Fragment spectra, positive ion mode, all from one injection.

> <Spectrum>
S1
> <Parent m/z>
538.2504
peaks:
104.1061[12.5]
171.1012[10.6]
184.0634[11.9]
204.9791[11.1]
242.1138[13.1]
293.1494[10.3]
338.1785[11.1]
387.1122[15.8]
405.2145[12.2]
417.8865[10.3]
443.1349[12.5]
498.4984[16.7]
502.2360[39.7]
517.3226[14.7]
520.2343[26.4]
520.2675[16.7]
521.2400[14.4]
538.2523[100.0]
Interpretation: By mass alone: 171.1012 C9H15O3+, 104.1061 C5H14NO+. Eluted at 5.0 min.

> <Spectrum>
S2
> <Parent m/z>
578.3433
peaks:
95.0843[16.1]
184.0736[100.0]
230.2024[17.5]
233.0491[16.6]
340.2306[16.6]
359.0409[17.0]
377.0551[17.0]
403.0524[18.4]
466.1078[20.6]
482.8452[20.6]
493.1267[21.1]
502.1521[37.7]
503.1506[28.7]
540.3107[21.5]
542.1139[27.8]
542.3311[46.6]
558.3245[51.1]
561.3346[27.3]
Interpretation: The ion is C28H53NO9P+. This scan alone may not settle the call. Eluted at 4.9 min.

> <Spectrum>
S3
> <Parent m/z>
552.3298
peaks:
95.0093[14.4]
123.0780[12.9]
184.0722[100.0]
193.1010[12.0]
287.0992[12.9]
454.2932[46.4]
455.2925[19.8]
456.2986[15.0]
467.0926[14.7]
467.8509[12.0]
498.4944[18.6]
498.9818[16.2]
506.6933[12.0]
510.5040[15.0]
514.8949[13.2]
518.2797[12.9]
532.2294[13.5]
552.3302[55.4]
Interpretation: Best ion formula, uncertain: C26H51NO9P+. This scan alone may not settle the call. Eluted at 4.8 min.

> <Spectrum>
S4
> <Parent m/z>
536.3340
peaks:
86.0958[5.9] [C5H12N+]
104.1060[38.4] [C5H14NO+]
105.1092[2.3]
121.0979[2.5]
124.9982[14.6]
126.0047[3.6]
184.0724[100.0] [C5H15NO4P+]
185.0799[3.3]
186.0795[3.9]
475.2461[7.1]
500.3101[4.9] [C26H47NO6P+ (2 H2O lost)]
516.3124[13.6]
517.3046[6.7]
518.3226[87.1] [C26H49NO7P+ (H2O lost)]
519.3267[32.1]
520.3284[3.3]
534.3167[14.4]
536.3344[4.4] [C26H51NO8P+ precursor]
Interpretation: Ion C26H51NO8P+, likely [M+H]+ of C26H50NO8P; structure open. Class: Glycerophospholipids. Eluted at 5.2 min.

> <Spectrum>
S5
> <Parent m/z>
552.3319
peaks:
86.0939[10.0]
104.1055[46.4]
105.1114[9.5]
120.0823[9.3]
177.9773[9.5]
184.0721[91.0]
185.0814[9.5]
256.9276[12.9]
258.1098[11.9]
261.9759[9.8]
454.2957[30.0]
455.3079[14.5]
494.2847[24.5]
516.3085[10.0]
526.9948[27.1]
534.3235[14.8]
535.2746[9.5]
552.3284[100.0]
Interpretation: The ion is C26H51NO9P+. This scan alone may not settle the call. Eluted at 4.8 min.

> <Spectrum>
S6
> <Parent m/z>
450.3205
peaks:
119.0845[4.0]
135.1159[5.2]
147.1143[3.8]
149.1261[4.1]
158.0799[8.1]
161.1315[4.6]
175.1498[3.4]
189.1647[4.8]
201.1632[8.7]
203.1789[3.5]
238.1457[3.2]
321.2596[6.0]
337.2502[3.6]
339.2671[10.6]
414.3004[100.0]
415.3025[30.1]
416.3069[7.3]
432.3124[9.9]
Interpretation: The ion is C26H44NO5+. This scan alone may not settle the call. Eluted at 4.8 min.

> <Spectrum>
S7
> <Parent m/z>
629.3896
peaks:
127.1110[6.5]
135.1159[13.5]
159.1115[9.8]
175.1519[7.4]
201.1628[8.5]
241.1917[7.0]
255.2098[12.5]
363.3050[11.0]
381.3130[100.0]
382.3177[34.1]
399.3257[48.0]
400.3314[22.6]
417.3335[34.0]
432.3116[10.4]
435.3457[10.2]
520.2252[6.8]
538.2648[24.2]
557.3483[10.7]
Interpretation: Ion C33H57O11+, likely [M+H]+ of C33H56O11; structure open. Some main peaks are unassigned, so the spectrum may be mixed. Eluted at 5.0 min.

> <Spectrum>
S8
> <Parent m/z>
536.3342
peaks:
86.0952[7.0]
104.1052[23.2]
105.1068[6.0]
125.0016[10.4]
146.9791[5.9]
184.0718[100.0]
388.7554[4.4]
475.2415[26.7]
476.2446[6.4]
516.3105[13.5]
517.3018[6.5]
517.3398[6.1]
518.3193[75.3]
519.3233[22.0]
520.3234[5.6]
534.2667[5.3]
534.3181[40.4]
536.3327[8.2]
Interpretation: The ion is C26H51NO8P+. This scan alone may not settle the call. Eluted at 5.2 min.

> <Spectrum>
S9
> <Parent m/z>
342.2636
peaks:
85.0271[25.6] [C4H5O2+]
109.1010[2.0] [C8H13+]
113.0583[2.7] [C6H9O2+]
123.1195[3.5]
134.0603[1.6] [C8H8NO+]
144.1077[1.7]
163.1487[3.4]
168.0367[1.9]
201.0961[2.1]
206.8880[1.7]
229.1310[2.8]
281.0910[2.2]
283.1866[4.9]
303.7635[2.2]
305.1525[1.7]
317.1635[1.6]
325.2381[1.7]
342.2643[100.0] [C19H36NO4+ precursor]
Interpretation: Best ion formula, uncertain: C19H36NO4+. Class: Fatty Acyls. Eluted at 5.4 min.

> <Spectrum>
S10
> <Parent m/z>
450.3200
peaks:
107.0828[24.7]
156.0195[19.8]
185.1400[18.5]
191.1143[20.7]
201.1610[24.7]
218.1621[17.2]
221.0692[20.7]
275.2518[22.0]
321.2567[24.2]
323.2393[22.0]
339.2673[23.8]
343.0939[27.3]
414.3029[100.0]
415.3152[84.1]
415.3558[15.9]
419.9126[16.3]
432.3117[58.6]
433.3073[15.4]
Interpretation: Best ion formula, uncertain: C26H44NO5+. Some main peaks are unassigned, so the spectrum may be mixed. Eluted at 4.8 min.

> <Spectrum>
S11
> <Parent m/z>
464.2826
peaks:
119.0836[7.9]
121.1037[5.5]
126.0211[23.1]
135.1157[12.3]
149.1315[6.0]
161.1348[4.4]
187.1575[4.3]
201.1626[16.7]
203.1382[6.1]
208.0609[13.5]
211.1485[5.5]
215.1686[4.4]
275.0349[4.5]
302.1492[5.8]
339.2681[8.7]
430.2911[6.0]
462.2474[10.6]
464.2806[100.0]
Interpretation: The ion is C26H42NO4S+. Eluted at 5.0 min.

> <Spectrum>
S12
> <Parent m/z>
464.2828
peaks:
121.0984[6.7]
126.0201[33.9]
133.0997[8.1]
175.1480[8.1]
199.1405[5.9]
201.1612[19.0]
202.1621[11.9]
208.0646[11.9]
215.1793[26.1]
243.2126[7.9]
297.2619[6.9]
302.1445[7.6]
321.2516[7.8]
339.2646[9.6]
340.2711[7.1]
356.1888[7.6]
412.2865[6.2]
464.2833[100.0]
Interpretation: The ion is C26H42NO4S+. Eluted at 4.9 min.

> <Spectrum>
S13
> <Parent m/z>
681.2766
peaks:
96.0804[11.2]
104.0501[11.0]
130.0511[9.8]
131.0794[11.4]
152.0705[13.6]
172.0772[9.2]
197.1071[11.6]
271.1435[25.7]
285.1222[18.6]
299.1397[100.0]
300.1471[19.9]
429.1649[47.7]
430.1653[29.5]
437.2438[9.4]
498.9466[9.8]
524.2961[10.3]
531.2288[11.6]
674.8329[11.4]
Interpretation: By mass alone: 152.0705 C8H10NO2+, 96.0804 C6H10N+. Eluted at 5.0 min.

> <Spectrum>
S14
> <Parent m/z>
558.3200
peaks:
104.1068[34.3] [C5H14NO+]
117.0528[9.4]
145.1026[9.2]
151.1074[11.3]
169.1091[9.4]
176.8732[9.4]
184.0721[100.0] [C5H15NO4P+]
185.0762[18.8]
194.9836[9.2]
252.9254[9.2]
330.9671[10.1]
379.2997[12.4]
464.2760[10.1] [C22H43NO7P+ (C6H6O lost)]
504.3148[11.3]
505.3228[11.5]
540.3055[83.9] [C28H47NO7P+ (H2O lost)]
541.3097[14.9]
542.3220[10.6]
Interpretation: Ion C28H49NO8P+, likely [M+H]+ of C28H48NO8P; structure open. This scan alone may not settle the call. Eluted at 5.3 min.

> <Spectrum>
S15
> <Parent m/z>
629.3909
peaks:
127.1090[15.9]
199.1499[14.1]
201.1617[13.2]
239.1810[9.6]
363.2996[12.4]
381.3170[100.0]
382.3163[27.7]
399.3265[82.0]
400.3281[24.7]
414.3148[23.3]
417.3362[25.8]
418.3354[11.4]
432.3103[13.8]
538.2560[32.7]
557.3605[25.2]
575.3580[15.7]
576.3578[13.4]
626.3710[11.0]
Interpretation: Best ion formula, uncertain: C33H57O11+. This scan alone may not settle the call. Eluted at 5.0 min.

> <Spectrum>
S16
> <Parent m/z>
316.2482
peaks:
81.0493[1.1]
85.0275[25.7] [C4H5O2+]
86.0298[1.1]
95.0850[1.2] [C7H11+]
103.9021[1.2]
131.0849[1.1] [C10H11+ (C7H23NO4 lost)]
144.1028[1.1]
166.9338[0.8]
173.1377[0.9]
183.1185[0.9]
207.0414[1.4]
210.0085[1.3]
242.0813[0.9]
257.0965[1.1]
257.1775[3.5]
258.1768[4.2]
260.0790[0.8]
316.2486[100.0] [C17H34NO4+ precursor]
Interpretation: The ion is C17H34NO4+. This scan alone may not settle the call. Eluted at 4.9 min.

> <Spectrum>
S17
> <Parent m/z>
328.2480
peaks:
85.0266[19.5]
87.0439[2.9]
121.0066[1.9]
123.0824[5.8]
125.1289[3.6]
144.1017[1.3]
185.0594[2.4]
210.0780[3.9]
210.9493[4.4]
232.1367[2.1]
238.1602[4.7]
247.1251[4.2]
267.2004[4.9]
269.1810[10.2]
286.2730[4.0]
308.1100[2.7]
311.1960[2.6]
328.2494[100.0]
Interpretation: By mass alone: 144.1017 C7H14NO2+, 87.0439 C4H7O2+. Eluted at 4.9 min.

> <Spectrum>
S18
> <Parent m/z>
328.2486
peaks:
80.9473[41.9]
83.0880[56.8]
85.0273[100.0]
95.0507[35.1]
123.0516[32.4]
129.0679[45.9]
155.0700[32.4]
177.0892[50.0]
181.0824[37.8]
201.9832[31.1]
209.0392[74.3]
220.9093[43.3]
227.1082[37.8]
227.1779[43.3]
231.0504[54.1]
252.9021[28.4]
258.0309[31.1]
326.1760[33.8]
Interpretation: By mass alone: 155.0700 C8H11O3+, 85.0273 C4H5O2+. Eluted at 4.9 min.

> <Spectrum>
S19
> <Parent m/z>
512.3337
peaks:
86.0973[2.6]
104.1059[33.6] [C5H14NO+]
105.1108[1.6]
121.0999[2.4]
125.0015[6.1]
166.0599[2.2]
184.0730[73.0] [C5H15NO4P+]
185.0779[5.4]
207.0299[1.8]
258.1133[4.2]
311.2545[2.3]
494.3188[3.0]
495.2903[1.8]
495.3292[1.8]
512.3350[100.0] [C24H51NO8P+ precursor]
Interpretation: A weak lead: LPC 16:0;O, C24H50NO8P, [M+H]+. Eluted at 5.2 min.

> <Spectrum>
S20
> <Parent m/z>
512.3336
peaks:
104.1052[19.4]
123.1160[8.8] [C9H15+]
126.0211[8.0]
166.0545[7.7]
182.0304[8.2]
184.0721[100.0] [C5H15NO4P+]
185.0733[27.1]
187.1472[10.5] [C14H19+]
201.0416[8.4]
232.0468[8.0]
303.0735[8.0]
318.1593[9.2]
440.9909[8.4]
454.3087[8.4]
464.2723[7.7]
496.3394[8.0]
507.9564[8.6]
512.3331[68.8] [C24H51NO8P+ precursor]
Interpretation: Best ion formula, uncertain: C24H51NO8P+. Eluted at 5.1 min.

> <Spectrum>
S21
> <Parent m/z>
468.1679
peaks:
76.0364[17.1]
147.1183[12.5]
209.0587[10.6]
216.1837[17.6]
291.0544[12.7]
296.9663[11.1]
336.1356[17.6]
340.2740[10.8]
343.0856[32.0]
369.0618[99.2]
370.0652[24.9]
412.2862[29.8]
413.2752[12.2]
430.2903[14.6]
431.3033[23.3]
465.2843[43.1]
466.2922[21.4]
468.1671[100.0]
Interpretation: Ion C21H27N5NaO4S+, likely [M+Na]+ of C21H27N5O4S; structure open. Eluted at 4.9 min.

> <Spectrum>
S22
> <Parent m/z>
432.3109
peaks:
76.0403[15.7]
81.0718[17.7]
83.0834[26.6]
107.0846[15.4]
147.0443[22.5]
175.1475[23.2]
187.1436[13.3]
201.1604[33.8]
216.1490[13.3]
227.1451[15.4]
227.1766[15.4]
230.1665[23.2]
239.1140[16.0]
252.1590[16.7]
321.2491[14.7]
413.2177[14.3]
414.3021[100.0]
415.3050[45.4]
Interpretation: The ion is C26H42NO4+. Eluted at 4.8 min.

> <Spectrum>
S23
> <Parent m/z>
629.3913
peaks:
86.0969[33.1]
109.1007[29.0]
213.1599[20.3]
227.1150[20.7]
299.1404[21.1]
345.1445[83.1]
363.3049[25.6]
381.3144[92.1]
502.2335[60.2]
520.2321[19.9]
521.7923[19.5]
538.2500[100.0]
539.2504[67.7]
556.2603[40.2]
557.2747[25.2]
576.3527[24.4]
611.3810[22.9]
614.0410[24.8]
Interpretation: By mass alone: 109.1007 C8H13+. Eluted at 5.1 min.

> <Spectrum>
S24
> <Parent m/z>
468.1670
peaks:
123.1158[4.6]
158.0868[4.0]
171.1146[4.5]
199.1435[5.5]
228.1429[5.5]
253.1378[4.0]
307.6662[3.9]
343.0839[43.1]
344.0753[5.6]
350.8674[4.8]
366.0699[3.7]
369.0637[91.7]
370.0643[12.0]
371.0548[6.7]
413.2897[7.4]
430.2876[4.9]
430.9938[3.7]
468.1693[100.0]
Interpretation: By mass alone: 123.1158 C9H15+. Eluted at 4.9 min.

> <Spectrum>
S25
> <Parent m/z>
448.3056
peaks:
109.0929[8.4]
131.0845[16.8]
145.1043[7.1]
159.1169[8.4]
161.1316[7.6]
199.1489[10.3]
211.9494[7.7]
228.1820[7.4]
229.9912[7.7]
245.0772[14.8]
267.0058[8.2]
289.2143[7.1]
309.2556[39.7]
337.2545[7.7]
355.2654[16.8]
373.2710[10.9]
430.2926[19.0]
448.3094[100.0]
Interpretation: Precursor loses H2O to 430.2926. By mass alone: 161.1316 C12H17+, 131.0845 C10H11+. Eluted at 5.2 min.

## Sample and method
Source: Homo sapiens
MS platform: maXis 4G
Preparation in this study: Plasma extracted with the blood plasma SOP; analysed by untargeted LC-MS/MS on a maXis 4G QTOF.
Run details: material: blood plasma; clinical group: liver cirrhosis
Title: Nobel twin study blood plasma
Keywords: blood, serum, twins, NAFLD, Cirrhosis
